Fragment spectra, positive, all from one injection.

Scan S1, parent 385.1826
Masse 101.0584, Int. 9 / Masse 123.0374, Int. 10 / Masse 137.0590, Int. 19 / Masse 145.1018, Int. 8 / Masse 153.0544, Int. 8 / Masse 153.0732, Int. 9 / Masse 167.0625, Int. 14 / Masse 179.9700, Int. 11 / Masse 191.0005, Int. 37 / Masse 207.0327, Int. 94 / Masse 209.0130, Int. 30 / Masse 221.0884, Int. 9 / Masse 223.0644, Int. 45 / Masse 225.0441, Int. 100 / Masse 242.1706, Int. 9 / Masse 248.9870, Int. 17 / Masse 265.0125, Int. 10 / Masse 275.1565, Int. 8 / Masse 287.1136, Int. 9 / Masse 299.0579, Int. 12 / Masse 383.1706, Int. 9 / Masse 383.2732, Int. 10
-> Likely siloxane background ion. This scan alone may not settle the call. tR 367 s.

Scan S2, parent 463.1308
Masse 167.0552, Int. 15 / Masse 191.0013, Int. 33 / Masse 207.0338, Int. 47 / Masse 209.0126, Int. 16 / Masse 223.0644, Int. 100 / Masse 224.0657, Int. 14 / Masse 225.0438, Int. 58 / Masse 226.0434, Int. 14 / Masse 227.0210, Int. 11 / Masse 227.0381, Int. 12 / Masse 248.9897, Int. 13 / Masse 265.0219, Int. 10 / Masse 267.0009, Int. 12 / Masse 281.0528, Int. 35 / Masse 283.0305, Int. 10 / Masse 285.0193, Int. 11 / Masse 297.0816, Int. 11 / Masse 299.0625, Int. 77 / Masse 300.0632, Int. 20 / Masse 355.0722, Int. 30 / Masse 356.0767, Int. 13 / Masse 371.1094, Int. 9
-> No confident formula. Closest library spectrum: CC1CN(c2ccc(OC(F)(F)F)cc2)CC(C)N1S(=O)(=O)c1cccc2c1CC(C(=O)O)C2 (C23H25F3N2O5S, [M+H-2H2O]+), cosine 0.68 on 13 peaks; too weak to name it. tR 375 s.

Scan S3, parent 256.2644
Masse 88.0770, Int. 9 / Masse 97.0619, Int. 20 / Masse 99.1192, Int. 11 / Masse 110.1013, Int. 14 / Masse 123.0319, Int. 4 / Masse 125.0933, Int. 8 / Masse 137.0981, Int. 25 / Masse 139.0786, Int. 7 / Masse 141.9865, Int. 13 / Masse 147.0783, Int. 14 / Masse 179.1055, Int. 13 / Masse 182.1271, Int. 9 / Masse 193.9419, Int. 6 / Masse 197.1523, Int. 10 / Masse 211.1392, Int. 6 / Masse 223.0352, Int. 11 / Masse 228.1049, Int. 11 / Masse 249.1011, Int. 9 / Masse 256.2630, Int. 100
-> Ion formula probably C16H34NO+. This scan alone may not settle the call. Much of the strong signal is not assigned to this ion. tR 382 s.

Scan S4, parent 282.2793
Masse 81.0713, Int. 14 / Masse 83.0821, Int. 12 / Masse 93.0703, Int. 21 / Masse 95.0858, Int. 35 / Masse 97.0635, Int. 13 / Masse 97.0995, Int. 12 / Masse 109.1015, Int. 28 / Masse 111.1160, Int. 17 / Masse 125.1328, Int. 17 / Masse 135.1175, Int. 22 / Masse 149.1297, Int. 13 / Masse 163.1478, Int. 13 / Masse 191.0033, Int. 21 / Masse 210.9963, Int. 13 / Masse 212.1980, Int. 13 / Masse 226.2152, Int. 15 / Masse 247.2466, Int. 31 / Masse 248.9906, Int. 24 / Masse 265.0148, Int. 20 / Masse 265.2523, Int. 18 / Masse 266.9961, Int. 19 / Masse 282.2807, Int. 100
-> Losses from the precursor: NH3 to 265.2523. C18H36NO+; most likely C18H35NO as [M+H]+. No structure assigned. tR 391 s.

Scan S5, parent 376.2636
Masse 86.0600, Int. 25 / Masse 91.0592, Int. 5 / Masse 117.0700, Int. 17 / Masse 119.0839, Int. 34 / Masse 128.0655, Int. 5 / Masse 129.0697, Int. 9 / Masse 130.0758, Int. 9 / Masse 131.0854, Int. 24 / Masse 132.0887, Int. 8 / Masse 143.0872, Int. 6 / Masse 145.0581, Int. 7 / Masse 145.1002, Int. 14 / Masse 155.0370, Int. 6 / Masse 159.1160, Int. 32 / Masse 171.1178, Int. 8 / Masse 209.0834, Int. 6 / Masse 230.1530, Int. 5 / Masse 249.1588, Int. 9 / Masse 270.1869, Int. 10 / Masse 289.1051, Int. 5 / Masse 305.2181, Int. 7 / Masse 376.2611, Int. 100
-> Small ions: 131.0854 C10H11+, 117.0700 C9H9+, 86.0600 C4H8NO+. No confident formula. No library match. tR 361 s.

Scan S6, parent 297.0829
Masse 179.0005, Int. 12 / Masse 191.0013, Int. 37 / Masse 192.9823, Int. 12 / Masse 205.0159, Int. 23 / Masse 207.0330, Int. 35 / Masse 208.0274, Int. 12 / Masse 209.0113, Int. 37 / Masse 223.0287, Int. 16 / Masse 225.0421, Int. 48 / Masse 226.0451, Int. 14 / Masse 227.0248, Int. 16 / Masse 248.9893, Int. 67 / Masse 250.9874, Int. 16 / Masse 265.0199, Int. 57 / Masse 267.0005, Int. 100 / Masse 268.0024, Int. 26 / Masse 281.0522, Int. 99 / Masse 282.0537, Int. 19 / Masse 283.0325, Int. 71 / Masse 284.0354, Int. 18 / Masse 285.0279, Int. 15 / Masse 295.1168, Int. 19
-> Ion formula probably C12H13F3N2NaO2+. This scan alone may not settle the call. Much of the strong signal is not assigned to this ion. tR 379 s.

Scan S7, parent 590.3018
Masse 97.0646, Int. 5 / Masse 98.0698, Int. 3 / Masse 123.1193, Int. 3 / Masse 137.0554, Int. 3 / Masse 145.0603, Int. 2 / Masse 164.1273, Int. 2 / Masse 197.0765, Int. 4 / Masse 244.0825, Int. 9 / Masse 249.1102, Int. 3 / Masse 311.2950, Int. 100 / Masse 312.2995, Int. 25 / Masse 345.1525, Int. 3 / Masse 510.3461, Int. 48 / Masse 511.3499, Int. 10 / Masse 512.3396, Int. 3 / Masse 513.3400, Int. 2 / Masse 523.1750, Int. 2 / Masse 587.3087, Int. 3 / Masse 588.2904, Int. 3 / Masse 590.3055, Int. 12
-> Losses from the precursor: SO3 to 510.3461. Ion formula probably C25H52NO10S2+. tR 367 s.
Chance of each structure for C25H52NO10S2 [M]+: CCCCCCCCCCCCCCCCCC(=O)OCC[N+](C)(CCOS(=O)(=O)O)CCOS(=O)(=O)O (in silico) 16% | none of these 84%

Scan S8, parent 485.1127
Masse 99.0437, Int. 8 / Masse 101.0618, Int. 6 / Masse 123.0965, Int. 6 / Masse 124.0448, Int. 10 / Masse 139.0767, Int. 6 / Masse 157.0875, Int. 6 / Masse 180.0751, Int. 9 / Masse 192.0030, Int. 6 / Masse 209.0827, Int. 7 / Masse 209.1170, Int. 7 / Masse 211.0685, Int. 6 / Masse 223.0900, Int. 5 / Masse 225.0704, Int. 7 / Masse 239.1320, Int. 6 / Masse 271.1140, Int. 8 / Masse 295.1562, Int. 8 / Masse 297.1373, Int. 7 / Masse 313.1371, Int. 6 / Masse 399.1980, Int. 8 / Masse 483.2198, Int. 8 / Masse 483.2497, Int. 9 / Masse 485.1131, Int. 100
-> Ion formula probably C23H21F3N2NaO3S+. This ion alone may not settle the call. tR 387 s.

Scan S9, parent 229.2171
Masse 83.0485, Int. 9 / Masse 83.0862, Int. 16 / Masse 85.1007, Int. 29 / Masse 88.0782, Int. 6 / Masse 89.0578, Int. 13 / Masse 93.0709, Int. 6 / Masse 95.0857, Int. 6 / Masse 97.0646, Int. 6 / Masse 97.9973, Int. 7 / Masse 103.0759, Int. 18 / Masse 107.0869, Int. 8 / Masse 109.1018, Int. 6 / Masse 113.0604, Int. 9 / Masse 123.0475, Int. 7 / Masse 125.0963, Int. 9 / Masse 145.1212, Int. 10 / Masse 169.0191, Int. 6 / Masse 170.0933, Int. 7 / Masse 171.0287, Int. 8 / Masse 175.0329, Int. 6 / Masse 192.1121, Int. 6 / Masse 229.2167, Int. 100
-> Composition C14H29O2+; not identified further. tR 373 s.

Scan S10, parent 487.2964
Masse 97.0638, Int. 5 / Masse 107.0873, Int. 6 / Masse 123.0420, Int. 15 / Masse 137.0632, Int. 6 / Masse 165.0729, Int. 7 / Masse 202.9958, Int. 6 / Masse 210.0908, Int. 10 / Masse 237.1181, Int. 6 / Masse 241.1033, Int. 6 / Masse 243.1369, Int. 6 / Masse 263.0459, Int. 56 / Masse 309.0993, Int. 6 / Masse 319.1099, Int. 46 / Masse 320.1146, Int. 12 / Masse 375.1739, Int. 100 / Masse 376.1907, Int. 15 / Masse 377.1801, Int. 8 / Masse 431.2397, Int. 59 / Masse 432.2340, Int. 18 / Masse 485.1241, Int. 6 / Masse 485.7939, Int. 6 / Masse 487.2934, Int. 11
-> C29H44O4P+; most likely C29H43O4P as [M+H]+. No structure assigned. This scan alone may not settle the call. tR 370 s.
Chance of each structure for C29H43O4P [M+H]+: CC(C)(C)c1cc2c(c(C(C)(C)C)c1)OP(=O)(O)Oc1c(cc(C(C)(C)C)cc1C(C)(C)C)C2 41% | C=CC(C)(C)c1ccc(OP(=O)(O)Oc2ccc(C(C)(C)C)cc2C(C)(C)C)c(C(C)(C)C)c1 4% | none of these 55%

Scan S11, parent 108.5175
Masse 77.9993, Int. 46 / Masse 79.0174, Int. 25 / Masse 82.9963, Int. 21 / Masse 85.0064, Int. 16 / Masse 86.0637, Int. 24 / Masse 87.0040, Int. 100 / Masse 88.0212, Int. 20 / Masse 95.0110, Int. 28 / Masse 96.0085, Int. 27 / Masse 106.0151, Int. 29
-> No confident formula. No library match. tR 367 s.

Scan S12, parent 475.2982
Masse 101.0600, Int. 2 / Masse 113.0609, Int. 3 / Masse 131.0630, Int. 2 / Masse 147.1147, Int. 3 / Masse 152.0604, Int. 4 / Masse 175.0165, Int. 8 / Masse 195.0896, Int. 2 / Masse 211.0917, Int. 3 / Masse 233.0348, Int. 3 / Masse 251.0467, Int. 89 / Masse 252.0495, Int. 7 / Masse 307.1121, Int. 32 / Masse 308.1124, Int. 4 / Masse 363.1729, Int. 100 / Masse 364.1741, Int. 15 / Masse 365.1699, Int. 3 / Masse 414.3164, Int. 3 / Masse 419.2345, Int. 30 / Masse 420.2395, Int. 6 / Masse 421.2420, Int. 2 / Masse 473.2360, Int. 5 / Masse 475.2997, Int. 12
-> Losses from the precursor: C4H8 to 419.2345. C28H44O4P+; most likely C28H43O4P as [M+H]+. No structure assigned. Class: Organic phosphoric acids and derivatives. tR 388 s.
Chance of each structure for C28H43O4P [M+H]+: bis(2,4-ditert-butylphenyl) hydrogen phosphate, CC(C)(C)c1ccc(OP(=O)(O)Oc2ccc(C(C)(C)C)cc2C(C)(C)C)c(C(C)(C)C)c1 30% | bis(2,6-ditert-butylphenyl) hydrogen phosphate, CC(C)(C)c1cccc(C(C)(C)C)c1OP(=O)(O)Oc1c(C(C)(C)C)cccc1C(C)(C)C 7% | CC(C)(C)CC(C)(C)c1ccc(OP(=O)(O)Oc2ccc(C(C)(C)CC(C)(C)C)cc2)cc1 4% | bis(3,5-ditert-butylphenyl) hydrogen phosphate, CC(C)(C)c1cc(OP(=O)(O)Oc2cc(C(C)(C)C)cc(C(C)(C)C)c2)cc(C(C)(C)C)c1 3% | none of these 56%

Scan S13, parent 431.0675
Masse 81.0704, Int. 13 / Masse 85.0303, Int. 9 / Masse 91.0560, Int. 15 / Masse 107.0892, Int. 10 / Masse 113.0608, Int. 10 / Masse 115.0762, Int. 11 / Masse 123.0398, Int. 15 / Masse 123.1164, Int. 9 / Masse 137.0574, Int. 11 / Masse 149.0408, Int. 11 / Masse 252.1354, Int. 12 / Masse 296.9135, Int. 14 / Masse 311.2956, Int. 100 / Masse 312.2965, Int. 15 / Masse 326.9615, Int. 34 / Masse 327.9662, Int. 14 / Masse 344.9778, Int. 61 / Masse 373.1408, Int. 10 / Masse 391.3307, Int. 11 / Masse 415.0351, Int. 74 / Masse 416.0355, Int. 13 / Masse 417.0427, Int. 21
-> Small ions: 115.0762 C6H11O2+, 113.0608 C6H9O2+, 81.0704 C6H9+. No confident formula. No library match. tR 361 s.

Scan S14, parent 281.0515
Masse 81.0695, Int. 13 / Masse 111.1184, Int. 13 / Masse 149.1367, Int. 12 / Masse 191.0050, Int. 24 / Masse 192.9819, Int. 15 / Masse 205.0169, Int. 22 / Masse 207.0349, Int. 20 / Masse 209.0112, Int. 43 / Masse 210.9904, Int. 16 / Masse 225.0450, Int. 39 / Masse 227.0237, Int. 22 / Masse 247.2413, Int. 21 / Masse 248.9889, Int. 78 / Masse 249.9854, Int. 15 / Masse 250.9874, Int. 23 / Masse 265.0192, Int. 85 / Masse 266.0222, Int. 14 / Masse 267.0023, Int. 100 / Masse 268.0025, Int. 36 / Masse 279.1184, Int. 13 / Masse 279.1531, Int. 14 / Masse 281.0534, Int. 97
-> Ion formula probably C11H9F3N2NaO2+. May be an in-source fragment. Much of the strong signal is not assigned to this ion. tR 390 s.

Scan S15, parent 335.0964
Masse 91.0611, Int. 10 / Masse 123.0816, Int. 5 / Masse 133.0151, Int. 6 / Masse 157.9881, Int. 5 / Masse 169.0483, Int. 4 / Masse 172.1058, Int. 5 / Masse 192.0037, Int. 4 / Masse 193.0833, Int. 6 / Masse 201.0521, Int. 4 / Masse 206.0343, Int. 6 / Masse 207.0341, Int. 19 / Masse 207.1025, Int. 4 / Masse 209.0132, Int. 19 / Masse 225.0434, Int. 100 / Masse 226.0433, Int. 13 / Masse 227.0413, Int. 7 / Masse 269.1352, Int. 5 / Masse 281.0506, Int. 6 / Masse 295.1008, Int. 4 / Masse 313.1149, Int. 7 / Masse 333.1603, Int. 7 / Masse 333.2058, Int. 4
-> Likely siloxane background ion. This scan alone may not settle the call. tR 390 s.

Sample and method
Organism or sample type: Eggerthella lenta
Mass spectrometer: maXis
Preparation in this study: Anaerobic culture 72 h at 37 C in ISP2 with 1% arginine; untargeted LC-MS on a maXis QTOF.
Strain: 1160AFAAUCSF
Medium: ISP2 with 1% arginine
Time: 72 h
Method: maXis
Setting: anaerobic, 37 C
Project: UCSF E lenta cultures of 30 isolates
Accession: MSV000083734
